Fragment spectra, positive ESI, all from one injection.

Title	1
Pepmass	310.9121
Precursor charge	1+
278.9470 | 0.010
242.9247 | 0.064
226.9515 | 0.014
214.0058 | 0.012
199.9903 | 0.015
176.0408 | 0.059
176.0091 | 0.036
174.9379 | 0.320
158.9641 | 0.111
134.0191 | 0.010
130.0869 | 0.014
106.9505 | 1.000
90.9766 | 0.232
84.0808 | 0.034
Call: Reads as inorganic or metal-containing ion. Eluted at 0.2 min.

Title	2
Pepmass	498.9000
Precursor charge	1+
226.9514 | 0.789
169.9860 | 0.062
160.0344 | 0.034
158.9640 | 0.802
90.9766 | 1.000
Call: Probably not a sample metabolite as such: salt cluster ion, C7H3O10F6Na6+. Eluted at 0.3 min.

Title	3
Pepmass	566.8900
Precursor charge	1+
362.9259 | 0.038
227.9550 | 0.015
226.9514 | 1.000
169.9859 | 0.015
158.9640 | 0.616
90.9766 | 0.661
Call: Reads as inorganic or metal-containing ion. Eluted at 0.3 min.

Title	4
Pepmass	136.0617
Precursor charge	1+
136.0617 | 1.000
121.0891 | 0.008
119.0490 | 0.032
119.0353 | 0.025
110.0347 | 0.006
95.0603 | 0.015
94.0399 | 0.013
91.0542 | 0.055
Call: Ion formula C5H6N5+; adduct and structure open. Eluted at 0.3 min.

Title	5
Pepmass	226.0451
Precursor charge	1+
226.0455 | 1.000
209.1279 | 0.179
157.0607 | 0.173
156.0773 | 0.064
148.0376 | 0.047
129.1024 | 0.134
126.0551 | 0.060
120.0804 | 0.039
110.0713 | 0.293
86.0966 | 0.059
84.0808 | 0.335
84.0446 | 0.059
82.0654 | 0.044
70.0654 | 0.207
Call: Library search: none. No formula scored well. Low-mass fragments fit 157.0607 C6H9N2O3+, 126.0551 C6H8NO2+, 84.0446 C4H6NO+. Eluted at 0.4 min.

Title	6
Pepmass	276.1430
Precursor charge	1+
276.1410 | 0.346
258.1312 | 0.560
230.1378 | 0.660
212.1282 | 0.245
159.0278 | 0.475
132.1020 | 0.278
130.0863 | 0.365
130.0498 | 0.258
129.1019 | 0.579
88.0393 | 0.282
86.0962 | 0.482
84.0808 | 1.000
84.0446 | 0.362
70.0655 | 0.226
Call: Best ion formula, uncertain: C12H22NO6+. A better scan would help confirm this. Eluted at 0.4 min.
Fragment ions: 276.1410: C12H22NO6+ precursor; 230.1378: C11H20NO4+; 212.1282: C11H18NO3+; 159.0278: C6H7O5+; 132.1020: C6H14NO2+; 130.0863: C6H12NO2+; 130.0498: C5H8NO3+; 88.0393: C3H6NO2+; 86.0962: C5H12N+; 84.0808: C5H10N+; 84.0446: C4H6NO+; 70.0655: C4H8N+

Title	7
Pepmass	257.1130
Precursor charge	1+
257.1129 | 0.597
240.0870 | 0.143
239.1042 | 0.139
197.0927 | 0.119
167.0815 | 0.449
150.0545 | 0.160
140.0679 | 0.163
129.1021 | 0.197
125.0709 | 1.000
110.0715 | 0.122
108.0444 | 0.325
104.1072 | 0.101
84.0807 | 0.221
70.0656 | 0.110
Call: Tentatively 1-(beta-Ribofuranosyl)-1,4-dihydronicotinamide, NC(=O)C1=CN(C2OC(CO)C(O)C2O)C=CC1 (C11H16N2O5, [M+H]+). Eluted at 0.4 min.
Fragment ions: 257.1129: C11H17N2O5+ precursor; 240.0870: C11H14NO5+; 197.0927: C9H13N2O3+; 167.0815: C8H11N2O2+; 150.0545: C8H8NO2+; 129.1021: C6H13N2O+; 125.0709: C6H9N2O+; 108.0444: C6H6NO+; 104.1072: C5H14NO+; 84.0807: C5H10N+; 70.0656: C4H8N+
Chance of each structure for C11H16N2O5 [M+H]+: 1-(beta-Ribofuranosyl)-1,4-dihydronicotinamide, NC(=O)C1=CN(C2OC(CO)C(O)C2O)C=CC1, p=0.53; O=C(NC1OC(CO)C(O)C1O)C1C=NC=CC1, p=0.06; not listed, p=0.41

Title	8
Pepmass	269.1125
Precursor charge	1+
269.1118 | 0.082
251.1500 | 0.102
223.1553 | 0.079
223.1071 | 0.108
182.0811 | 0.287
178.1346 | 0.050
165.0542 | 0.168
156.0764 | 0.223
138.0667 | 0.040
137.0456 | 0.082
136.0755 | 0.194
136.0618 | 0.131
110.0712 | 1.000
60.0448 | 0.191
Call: Tentatively Ser-Tyr, NC(CO)C(=O)NC(Cc1ccc(O)cc1)C(=O)O or a related isomer (C12H16N2O5, [M+H]+). Eluted at 0.4 min.

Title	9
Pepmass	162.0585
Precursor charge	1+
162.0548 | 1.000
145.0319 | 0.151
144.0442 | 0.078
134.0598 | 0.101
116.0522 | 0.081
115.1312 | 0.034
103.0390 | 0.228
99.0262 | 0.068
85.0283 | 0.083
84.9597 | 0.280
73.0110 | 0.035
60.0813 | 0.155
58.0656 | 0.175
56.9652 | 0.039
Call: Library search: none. No formula scored well. Precursor loses NH3 to 145.0319, CH2O2 to 116.0522. Low-mass fragments fit 85.0283 C4H5O2+, 60.0813 C3H10N+, 58.0656 C3H8N+. Eluted at 0.4 min.

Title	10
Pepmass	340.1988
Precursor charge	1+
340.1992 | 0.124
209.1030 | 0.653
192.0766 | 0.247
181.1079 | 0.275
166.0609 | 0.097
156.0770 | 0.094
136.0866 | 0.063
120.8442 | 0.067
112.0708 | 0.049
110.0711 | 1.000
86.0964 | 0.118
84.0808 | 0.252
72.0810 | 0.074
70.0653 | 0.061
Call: Ion C15H26N5O4+, likely [M+H]+ of C15H25N5O4; structure open. Likely class: Polypeptides. Eluted at 0.5 min.
Fragment ions: 340.1992: C15H26N5O4+ precursor; 209.1030: C9H13N4O2+; 192.0766: C9H10N3O2+; 181.1079: C8H13N4O+; 166.0609: C7H8N3O2+; 156.0770: C6H10N3O2+; 136.0866: C7H10N3+; 110.0711: C5H8N3+; 86.0964: C5H12N+; 84.0808: C5H10N+; 72.0810: C4H10N+; 70.0653: C4H8N+
Chance of each structure for C15H25N5O4 [M+H]+: CCC(C)C(NC(=O)C(Cc1cnc[nH]1)NC(=O)C(C)N)C(=O)O, p=0.09; CC(C)CC(NC(=O)C(Cc1cnc[nH]1)NC(=O)C(C)N)C(=O)O, p=0.04; not listed, p=0.87

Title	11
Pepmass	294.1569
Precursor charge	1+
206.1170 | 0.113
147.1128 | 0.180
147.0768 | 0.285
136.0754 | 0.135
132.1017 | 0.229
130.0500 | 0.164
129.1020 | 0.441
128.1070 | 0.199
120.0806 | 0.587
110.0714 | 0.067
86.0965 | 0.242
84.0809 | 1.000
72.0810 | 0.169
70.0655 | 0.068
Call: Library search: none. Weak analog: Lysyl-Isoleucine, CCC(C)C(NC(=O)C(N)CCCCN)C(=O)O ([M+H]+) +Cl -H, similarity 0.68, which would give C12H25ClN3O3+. Tentative formulas, best first: C13H20N5O3+ (97% of fragment height). Top candidate: [M+H]+ of C13H19N5O3. Under C13H20N5O3+: fragment formulas: 147.1128 C6H15N2O2+, 147.0768 C5H11N2O3+, 136.0754 C8H10NO+, 132.1017 C6H14NO2+, 130.0500 C5H8NO3+, 129.1020 C6H13N2O+, 128.1070 C7H14NO+, 120.0806 C8H10N+, 110.0714 C5H8N3+, 86.0965 C5H12N+, 84.0809 C5H10N+, 72.0810 C4H10N+, 70.0655 C4H8N+. Eluted at 0.5 min.

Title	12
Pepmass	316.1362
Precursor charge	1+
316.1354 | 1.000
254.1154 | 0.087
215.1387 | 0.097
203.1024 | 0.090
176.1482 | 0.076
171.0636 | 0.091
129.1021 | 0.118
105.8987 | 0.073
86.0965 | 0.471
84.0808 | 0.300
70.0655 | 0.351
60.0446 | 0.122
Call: Best ion formula, uncertain: C12H23NNaO7+. This ion alone may not settle the call. Eluted at 0.6 min.
Fragment ions: 316.1354: C12H23NNaO7+ precursor; 171.0636: C6H12NaO4+; 86.0965: C5H12N+; 84.0808: C5H10N+; 70.0655: C4H8N+; 60.0446: C2H6NO+

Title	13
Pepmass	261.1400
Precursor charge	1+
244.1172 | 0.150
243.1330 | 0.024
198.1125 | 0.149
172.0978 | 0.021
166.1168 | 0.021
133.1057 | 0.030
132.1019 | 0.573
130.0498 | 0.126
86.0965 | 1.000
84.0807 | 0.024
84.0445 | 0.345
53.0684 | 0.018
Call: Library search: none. No formula scored well. Low-mass fragments fit 86.0965 C5H12N+, 84.0445 C4H6NO+. Eluted at 1.0 min.

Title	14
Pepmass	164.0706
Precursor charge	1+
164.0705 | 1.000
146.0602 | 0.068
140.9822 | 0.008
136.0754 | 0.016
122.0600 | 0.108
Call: Ion C9H10NO2+, likely [M+H]+ of C9H9NO2; structure open. Eluted at 1.1 min.
Fragment ions: 164.0705: C9H10NO2+ precursor; 146.0602: C9H8NO+; 136.0754: C8H10NO+; 122.0600: C7H8NO+
Chance of each structure for C9H9NO2 [M+H]+: 7-Hydroxy-3,4-dihydrocarbostyril, O=C1CCc2ccc(O)cc2N1, p=0.08; O=C1CCc2cc(O)ccc2N1, p=0.03; O=C1CCc2cccc(O)c2N1, p=0.03; not listed, p=0.86

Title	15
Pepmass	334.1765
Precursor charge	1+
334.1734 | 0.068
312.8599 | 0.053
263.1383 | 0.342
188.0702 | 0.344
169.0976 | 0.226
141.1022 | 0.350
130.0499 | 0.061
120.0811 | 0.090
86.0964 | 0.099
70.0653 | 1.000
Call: [M+H]+ of C17H23N3O4; probably Ala-Pro-Phe, CC(N)C(=O)N1CCCC1C(=O)NC(Cc1ccccc1)C(=O)O or a near isomer. Likely class: Polypeptides. Eluted at 2.2 min.
Fragment ions: 334.1734: C17H24N3O4+ precursor; 263.1383: C14H19N2O3+; 188.0702: C11H10NO2+; 169.0976: C8H13N2O2+; 141.1022: C7H13N2O+; 130.0499: C5H8NO3+; 120.0811: C8H10N+; 86.0964: C5H12N+; 70.0653: C4H8N+
Chance of each structure for C17H23N3O4 [M+H]+: Ala-Pro-Phe, CC(N)C(=O)N1CCCC1C(=O)NC(Cc1ccccc1)C(=O)O, p=0.75; not listed, p=0.25

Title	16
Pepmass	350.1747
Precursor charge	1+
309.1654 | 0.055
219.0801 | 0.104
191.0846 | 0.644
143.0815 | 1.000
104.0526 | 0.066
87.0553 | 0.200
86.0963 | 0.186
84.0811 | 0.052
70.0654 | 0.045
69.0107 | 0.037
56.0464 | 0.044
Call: Ion C14H28N3O5S+, likely [M+H]+ of C14H27N3O5S; structure open. Likely class: Carboxylic acids and derivatives. Eluted at 2.3 min.
Fragment ions: 219.0801: C8H15N2O3S+; 191.0846: C7H15N2O2S+; 143.0815: C6H11N2O2+; 104.0526: C4H10NS+; 87.0553: C3H7N2O+; 86.0963: C5H12N+; 84.0811: C5H10N+; 70.0654: C4H8N+
Chance of each structure for C14H27N3O5S [M+H]+: Ser-Met-Leu, CSCCC(NC(=O)C(N)CO)C(=O)NC(CC(C)C)C(=O)O, p=0.20; Ser-Met-Ile, CCC(C)C(NC(=O)C(CCSC)NC(=O)C(N)CO)C(=O)O, p=0.10; not listed, p=0.70

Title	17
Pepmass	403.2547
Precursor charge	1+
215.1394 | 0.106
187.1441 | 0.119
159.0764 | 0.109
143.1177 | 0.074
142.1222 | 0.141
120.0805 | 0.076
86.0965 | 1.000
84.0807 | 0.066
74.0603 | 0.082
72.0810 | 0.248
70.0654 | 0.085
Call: Ion C18H35N4O6+, likely [M+H]+ of C18H34N4O6; structure open. Eluted at 2.5 min.
Fragment ions: 215.1394: C10H19N2O3+; 187.1441: C9H19N2O2+; 159.0764: C6H11N2O3+; 143.1177: C7H15N2O+; 142.1222: C8H16NO+; 120.0805: C8H10N+; 86.0965: C5H12N+; 84.0807: C5H10N+; 74.0603: C3H8NO+; 72.0810: C4H10N+; 70.0654: C4H8N+

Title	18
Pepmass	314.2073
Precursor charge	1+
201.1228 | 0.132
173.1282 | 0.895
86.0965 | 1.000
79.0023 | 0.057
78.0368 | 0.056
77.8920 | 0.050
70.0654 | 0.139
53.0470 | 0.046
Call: Best ion formula, uncertain: C15H28N3O4+. Eluted at 2.6 min.
Fragment ions: 201.1228: C9H17N2O3+; 173.1282: C8H17N2O2+; 86.0965: C5H12N+; 79.0023: CH3O4+; 70.0654: C4H8N+

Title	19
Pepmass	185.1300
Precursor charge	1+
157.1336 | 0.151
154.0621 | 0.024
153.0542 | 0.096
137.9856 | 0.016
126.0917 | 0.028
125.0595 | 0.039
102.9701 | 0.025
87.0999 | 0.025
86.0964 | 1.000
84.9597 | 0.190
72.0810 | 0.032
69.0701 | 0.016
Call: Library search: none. No formula scored well. Low-mass fragments fit 157.1336 C8H17N2O+, 86.0964 C5H12N+. Eluted at 2.6 min.

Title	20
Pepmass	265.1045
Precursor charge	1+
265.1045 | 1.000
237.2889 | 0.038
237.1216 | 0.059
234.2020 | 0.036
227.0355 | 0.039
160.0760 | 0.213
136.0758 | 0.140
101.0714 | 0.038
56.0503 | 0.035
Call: Best ion formula, uncertain: C12H18NaO5+. This ion alone may not settle the call. Eluted at 2.7 min.

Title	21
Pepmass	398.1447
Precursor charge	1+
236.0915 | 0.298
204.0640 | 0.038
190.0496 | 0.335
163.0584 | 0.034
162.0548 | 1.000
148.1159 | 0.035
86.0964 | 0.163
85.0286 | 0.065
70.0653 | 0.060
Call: Ion C18H24NO9+, likely [M+H]+ of C18H23NO9; structure open. Eluted at 2.8 min.
Fragment ions: 236.0915: C12H14NO4+; 190.0496: C10H8NO3+; 162.0548: C9H8NO2+; 86.0964: C5H12N+; 85.0286: C4H5O2+; 70.0653: C4H8N+
Chance of each structure for C18H23NO9 [M+H]+: CCOC(=O)CC1C(=O)Nc2c(OC3OC(CO)C(O)C(O)C3O)cccc21 (in silico), p=0.14; not listed, p=0.86

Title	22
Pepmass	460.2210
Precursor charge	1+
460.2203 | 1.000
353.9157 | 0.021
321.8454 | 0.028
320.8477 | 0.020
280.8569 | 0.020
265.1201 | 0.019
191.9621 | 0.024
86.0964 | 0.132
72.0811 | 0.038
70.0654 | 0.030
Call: Tentatively Dicoumaroyl Spermidine, O=C(C=Cc1ccc(O)cc1)NCCCCNCCCNC(=O)C=Cc1ccc(O)cc1 or a related isomer (C25H31N3O4, [M+Na]+). This ion alone may not settle the call. Eluted at 3.0 min.
Fragment ions: 460.2203: C25H31N3NaO4+ precursor; 265.1201: C16H18NaO2+; 86.0964: C5H12N+; 72.0811: C4H10N+; 70.0654: C4H8N+

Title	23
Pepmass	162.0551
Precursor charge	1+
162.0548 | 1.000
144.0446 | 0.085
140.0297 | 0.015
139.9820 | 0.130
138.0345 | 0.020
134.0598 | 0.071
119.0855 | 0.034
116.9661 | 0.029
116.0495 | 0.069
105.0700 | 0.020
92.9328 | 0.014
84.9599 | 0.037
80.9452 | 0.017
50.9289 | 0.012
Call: Ion C9H8NO2+, likely [M+H]+ of C9H7NO2; structure open. Eluted at 3.2 min.

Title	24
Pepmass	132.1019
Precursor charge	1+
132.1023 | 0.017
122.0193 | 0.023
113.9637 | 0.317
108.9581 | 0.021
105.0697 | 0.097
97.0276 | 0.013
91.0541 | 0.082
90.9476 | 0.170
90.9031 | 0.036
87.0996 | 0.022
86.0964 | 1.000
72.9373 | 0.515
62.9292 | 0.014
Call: Ion C6H14NO2+, likely [M+H]+ of C6H13NO2; structure open. Eluted at 3.3 min.

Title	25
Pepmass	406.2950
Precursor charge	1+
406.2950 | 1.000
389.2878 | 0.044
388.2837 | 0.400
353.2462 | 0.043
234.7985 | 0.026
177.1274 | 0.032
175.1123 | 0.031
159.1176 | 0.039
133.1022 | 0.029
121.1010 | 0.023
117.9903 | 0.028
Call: Ion C24H40NO4+, likely [M+H]+ of C24H39NO4; structure open. Eluted at 3.8 min.
Fragment ions: 406.2950: C24H40NO4+ precursor; 388.2837: C24H38NO3+; 353.2462: C24H33O2+; 177.1274: C12H17O+; 175.1123: C12H15O+; 159.1176: C12H15+; 121.1010: C9H13+
Chance of each structure for C24H39NO4 [M+H]+: CC(CCC(=O)O)C1CCC2C3NC(=O)CC4CC(O)CCC4(C)C3CCC12C, p=0.14; CC(CCC(=O)O)C1CCC2C3C(=NO)CC4CC(O)CCC4(C)C3CCC12C, p=0.10; CC(CCC(=O)O)C1CCC2C3CCC4CC(O)CCC4(C)C3CC(=O)NC12C, p=0.04; not listed, p=0.72

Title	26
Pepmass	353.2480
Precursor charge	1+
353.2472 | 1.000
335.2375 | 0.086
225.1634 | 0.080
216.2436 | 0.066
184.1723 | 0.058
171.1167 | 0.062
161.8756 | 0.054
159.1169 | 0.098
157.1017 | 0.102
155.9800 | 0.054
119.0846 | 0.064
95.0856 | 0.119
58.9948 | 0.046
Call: Best ion formula, uncertain: C24H33O2+. A better scan would help confirm this. Eluted at 3.9 min.
Fragment ions: 353.2472: C24H33O2+ precursor; 335.2375: C24H31O+; 225.1634: C17H21+; 171.1167: C13H15+; 159.1169: C12H15+; 157.1017: C12H13+; 119.0846: C9H11+; 95.0856: C7H11+

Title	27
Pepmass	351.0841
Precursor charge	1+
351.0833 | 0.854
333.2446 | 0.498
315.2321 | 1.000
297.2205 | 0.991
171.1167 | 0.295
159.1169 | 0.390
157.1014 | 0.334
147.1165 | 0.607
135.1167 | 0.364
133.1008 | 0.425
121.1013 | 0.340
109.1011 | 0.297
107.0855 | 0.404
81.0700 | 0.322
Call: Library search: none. No formula scored well. Low-mass fragments fit 157.1014 C12H13+, 147.1165 C11H15+, 135.1167 C10H15+, 133.1008 C10H13+, 121.1013 C9H13+, 109.1011 C8H13+, 107.0855 C8H11+, 81.0700 C6H9+. Eluted at 4.0 min.

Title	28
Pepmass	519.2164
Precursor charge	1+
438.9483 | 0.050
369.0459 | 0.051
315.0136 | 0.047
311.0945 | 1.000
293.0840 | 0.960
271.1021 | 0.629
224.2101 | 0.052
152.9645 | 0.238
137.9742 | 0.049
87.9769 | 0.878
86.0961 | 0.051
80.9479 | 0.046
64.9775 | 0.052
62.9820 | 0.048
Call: Best ion formula, uncertain: C26H40KO6S+. This ion alone may not settle the call. Eluted at 4.0 min.
Fragment ions: 311.0945: C15H19O5S+; 293.0840: C15H17O4S+

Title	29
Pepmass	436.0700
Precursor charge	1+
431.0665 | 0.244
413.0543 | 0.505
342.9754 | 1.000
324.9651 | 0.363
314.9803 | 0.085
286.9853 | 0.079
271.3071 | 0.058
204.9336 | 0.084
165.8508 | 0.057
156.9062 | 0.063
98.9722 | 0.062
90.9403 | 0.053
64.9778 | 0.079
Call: Reads as inorganic or metal-containing ion. Eluted at 4.0 min.

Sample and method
Species: Rattus norvegicus
Mass spectrometer: Q Exactive
Sample: setting: site NY; material: cecum; extract: 50% MeOH; method: C18 reverse phase, positive mode, Q Exactive
Dataset: CMI - SEED - Cecum Metabolomics
Keywords: rat, cecum, SEED, CMI
